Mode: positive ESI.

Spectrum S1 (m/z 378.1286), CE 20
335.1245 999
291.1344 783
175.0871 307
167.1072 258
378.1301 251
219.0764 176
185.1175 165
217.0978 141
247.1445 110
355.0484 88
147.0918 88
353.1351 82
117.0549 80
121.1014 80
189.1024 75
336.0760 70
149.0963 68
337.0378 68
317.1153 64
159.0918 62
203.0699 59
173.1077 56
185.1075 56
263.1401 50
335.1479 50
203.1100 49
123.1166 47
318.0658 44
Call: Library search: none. Formula: undetermined. Small ions: 173.1077 C11H13N2+, 167.1072 C10H15O2+, 159.0918 C10H11N2+, 149.0963 C10H13O+, 147.0918 C9H11N2+, 121.1014 C9H13+, 117.0549 C5H9O3+.

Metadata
Study organism: Homo sapiens
Study: Recurrent unidentified spectra of human urine (consensus spectra)
